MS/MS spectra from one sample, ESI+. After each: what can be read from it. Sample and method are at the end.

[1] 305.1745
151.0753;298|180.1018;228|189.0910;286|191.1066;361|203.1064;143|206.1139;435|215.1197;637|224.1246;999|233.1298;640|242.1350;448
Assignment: Tentative composition C18H25O4+. This scan alone may not settle the call. Some main peaks are unassigned, so the spectrum may be mixed. It comes off at 3.9 min.

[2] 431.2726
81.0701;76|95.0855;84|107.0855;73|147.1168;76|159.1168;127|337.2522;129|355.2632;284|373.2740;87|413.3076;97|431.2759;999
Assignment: Low-mass fragments fit 159.1168 C12H15+, 147.1168 C11H15+, 107.0855 C8H11+, 95.0855 C7H11+, 81.0701 C6H9+. No formula scored well. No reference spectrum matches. It comes off at 3.9 min.

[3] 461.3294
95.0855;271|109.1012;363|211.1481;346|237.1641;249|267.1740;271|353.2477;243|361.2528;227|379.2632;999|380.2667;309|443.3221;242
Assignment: Tentative composition C28H45O5+. This scan alone may not settle the call. It comes off at 3.9 min.
Peaks: 95.0855 C7H11+; 109.1012 C8H13+; 211.1481 C16H19+; 237.1641 C18H21+; 361.2528 C26H33O+; 379.2632 C26H35O2+ (C2H10O3 lost)

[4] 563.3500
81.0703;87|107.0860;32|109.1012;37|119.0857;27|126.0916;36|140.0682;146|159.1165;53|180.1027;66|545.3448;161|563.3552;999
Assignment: Low-mass fragments fit 159.1165 C12H15+, 119.0857 C9H11+, 109.1012 C8H13+, 107.0860 C8H11+, 81.0703 C6H9+. No formula scored well. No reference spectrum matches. It comes off at 3.9 min.

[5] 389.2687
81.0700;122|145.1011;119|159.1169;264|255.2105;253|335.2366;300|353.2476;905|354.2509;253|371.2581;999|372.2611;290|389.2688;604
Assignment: Composition C24H37O4+; not identified further. Class: Steroids and steroid derivatives. This scan alone may not settle the call. It comes off at 3.9 min.
Peaks: 81.0700 C6H9+; 145.1011 C11H13+; 159.1169 C12H15+; 255.2105 C19H27+; 335.2366 C24H31O+ (3 H2O lost); 353.2476 C24H33O2+ (2 H2O lost); 371.2581 C24H35O3+ (H2O lost); 389.2688 C24H37O4+ (precursor)

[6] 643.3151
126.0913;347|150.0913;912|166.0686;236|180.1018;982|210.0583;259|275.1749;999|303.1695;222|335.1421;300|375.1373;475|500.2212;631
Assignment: C33H47N4O7S+; most likely C33H46N4O7S as [M+H]+. No structure assigned. It comes off at 3.8 min.
Peaks: 126.0913 C7H12NO+; 150.0913 C9H12NO+; 166.0686 C9H12NS+; 180.1018 C10H14NO2+; 210.0583 C10H12NO2S+; 275.1749 C16H23N2O2+; 303.1695 C17H23N2O3+; 375.1373 C19H23N2O4S+; 500.2212 C26H34N3O5S+

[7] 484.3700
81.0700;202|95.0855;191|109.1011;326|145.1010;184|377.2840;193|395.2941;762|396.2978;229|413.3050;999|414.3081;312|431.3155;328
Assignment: Low-mass fragments fit 145.1010 C11H13+, 109.1011 C8H13+, 95.0855 C7H11+, 81.0700 C6H9+. No formula scored well. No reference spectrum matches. It comes off at 3.8 min.

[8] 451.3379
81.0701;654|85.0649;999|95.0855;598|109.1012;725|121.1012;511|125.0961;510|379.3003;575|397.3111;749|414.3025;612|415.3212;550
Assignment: Low-mass fragments fit 109.1012 C8H13+, 95.0855 C7H11+, 81.0701 C6H9+. No formula scored well. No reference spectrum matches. It comes off at 3.9 min.

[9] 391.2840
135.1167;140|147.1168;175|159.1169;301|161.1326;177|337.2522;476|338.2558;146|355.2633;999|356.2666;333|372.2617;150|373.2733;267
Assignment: C24H39O4+; most likely C24H38O4 as [M+H]+. No structure assigned. It comes off at 3.9 min.
Possible structures for C24H38O4 [M+H]+ (probability): 3beta,6beta-Dihydroxychol-4-en-24-oic Acid, CC(CCC(=O)O)C1CCC2C3CC(O)C4=CC(O)CCC4(C)C3CCC12C, p=0.06; 3beta,7beta-Dihydroxychol-5-en-24-oic Acid, CC(CCC(=O)O)C1CCC2C3C(O)C=C4CC(O)CCC4(C)C3CCC12C, p=0.06; not listed, p=0.88
Peaks: 135.1167 C10H15+; 147.1168 C11H15+; 159.1169 C12H15+; 161.1326 C12H17+; 337.2522 C24H33O+ (3 H2O lost); 355.2633 C24H35O2+ (2 H2O lost); 373.2733 C24H37O3+ (H2O lost)

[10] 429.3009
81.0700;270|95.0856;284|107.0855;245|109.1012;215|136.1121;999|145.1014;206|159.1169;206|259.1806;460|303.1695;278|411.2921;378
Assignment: Composition C27H41O4+; not identified further. It comes off at 3.9 min.
Peaks: 81.0700 C6H9+; 95.0856 C7H11+; 107.0855 C8H11+; 109.1012 C8H13+; 145.1014 C11H13+; 159.1169 C12H15+

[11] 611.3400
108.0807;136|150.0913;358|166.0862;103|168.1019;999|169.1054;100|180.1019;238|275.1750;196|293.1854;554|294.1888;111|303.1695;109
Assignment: C33H47N4O7+; most likely C33H46N4O7 as [M+H]+. No structure assigned. Class: Tetrapyrroles and derivatives. It comes off at 3.8 min.
Peaks: 108.0807 C7H10N+; 150.0913 C9H12NO+; 166.0862 C9H12NO2+; 168.1019 C9H14NO2+; 180.1019 C10H14NO2+; 275.1750 C16H23N2O2+; 293.1854 C16H25N2O3+; 303.1695 C17H23N2O3+

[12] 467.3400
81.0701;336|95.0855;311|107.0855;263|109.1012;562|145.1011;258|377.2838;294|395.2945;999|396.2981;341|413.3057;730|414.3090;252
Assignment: Tentative composition C27H47O6+. It comes off at 3.8 min.
Peaks: 81.0701 C6H9+; 95.0855 C7H11+; 107.0855 C8H11+; 109.1012 C8H13+; 145.1011 C11H13+; 377.2838 C27H37O+ (H10O5 lost); 395.2945 C27H39O2+ (H8O4 lost); 413.3057 C27H41O3+ (3 H2O lost)

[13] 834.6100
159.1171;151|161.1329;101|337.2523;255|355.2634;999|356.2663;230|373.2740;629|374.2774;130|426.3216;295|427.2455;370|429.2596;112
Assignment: Likely cholic acid, CC(CCC(=O)O)C1CCC2C3C(O)CC4CC(O)CCC4(C)C3CC(O)C12C or a close isomer (C24H40O5, [2M+NH4]+). This ion alone may not settle the call. It comes off at 3.9 min.
Peaks: 159.1171 C12H15+; 161.1329 C12H17+; 337.2523 C24H33O+; 355.2634 C24H35O2+; 373.2740 C24H37O3+; 426.3216 C24H44NO5+; 427.2455 C26H35O5+; 429.2596 C33H33+

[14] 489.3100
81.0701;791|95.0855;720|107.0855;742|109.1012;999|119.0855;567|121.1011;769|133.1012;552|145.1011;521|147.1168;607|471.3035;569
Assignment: Low-mass fragments fit 147.1168 C11H15+, 145.1011 C11H13+, 133.1012 C10H13+, 119.0855 C9H11+, 109.1012 C8H13+, 107.0855 C8H11+, 95.0855 C7H11+, 81.0701 C6H9+. Formula candidates: C31H41N2O3+ (score 0.20, explains 100%). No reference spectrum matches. It comes off at 3.8 min.

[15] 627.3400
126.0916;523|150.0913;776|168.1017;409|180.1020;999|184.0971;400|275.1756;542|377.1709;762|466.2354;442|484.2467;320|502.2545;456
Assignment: Tentative composition C33H47N4O8+. This scan alone may not settle the call. It comes off at 3.9 min.
Peaks: 126.0916 C7H12NO+; 150.0913 C9H12NO+; 168.1017 C9H14NO2+; 180.1020 C10H14NO2+; 184.0971 C9H14NO3+; 275.1756 C16H23N2O2+; 377.1709 C19H25N2O6+; 502.2545 C26H36N3O7+

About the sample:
Organism: Rattus norvegicus
Instrument: Q Exactive
Material: feces
Project: ONR RatStudy
